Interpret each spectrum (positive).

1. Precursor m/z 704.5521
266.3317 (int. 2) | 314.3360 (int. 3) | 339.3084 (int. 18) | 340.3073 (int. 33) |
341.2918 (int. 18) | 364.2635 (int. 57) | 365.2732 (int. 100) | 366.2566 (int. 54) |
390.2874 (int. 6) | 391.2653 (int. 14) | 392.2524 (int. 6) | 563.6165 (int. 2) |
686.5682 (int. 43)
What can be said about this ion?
A weak lead: PE O-34:2, C39H76NO7P, [M+H]+. What was isolated is the M+2 isotope of that ion. Observed at 21.9 min.

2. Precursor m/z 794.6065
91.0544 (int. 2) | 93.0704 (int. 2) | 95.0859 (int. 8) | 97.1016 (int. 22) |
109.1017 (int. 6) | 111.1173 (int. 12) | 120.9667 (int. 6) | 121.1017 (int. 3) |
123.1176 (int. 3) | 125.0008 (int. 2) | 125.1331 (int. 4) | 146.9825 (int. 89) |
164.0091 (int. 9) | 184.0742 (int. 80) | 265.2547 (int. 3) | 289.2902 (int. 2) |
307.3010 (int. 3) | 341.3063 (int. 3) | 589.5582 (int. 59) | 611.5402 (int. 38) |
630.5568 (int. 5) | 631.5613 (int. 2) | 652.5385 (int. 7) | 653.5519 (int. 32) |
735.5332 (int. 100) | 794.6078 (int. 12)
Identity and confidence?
A weak lead: PC O-36:2, C44H86NO7P, [M+Na]+. Observed at 21.9 min.

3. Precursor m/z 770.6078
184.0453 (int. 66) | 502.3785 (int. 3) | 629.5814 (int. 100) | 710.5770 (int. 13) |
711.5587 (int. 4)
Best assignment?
Ion formula probably C44H85NO7P+. Observed at 22.0 min.

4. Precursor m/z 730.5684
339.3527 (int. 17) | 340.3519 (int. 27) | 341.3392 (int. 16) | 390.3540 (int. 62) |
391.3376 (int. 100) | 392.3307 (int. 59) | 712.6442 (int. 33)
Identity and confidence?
A weak lead: PE O-36:3, C41H78NO7P, [M+H]+. What was isolated is the M+2 isotope of that ion. Observed at 22.0 min.

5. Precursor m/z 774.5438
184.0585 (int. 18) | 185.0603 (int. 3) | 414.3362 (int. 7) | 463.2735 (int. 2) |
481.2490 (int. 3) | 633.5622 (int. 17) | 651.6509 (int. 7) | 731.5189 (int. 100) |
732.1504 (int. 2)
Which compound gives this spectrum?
Ion formula probably C43H78NNaO7P+. A better scan would help confirm this. Observed at 22.1 min.

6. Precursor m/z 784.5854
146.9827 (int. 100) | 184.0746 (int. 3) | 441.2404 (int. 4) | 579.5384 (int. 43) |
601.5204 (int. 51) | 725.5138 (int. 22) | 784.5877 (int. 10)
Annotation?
Ion formula probably C42H84NNaO8P+. Likely class: Glycerophospholipids. Observed at 22.1 min.

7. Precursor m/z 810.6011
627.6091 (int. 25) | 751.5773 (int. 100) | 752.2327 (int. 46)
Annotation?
Composition C44H86NNaO8P+; not identified further. A better scan would help confirm this. Much of the strong signal is not assigned to this ion. Observed at 22.3 min.

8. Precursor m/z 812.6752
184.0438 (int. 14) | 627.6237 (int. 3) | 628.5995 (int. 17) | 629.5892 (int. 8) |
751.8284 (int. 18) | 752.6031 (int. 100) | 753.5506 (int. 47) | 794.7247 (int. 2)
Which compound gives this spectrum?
Ion formula probably C47H92N2O6P+. What was isolated is the M+1 isotope of that ion. Observed at 22.4 min.

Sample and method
Species: Homo sapiens
Acquired on: LTQ Orbitrap Velos
Material: cells
Time: 48 h
Strain: HEK293T
Data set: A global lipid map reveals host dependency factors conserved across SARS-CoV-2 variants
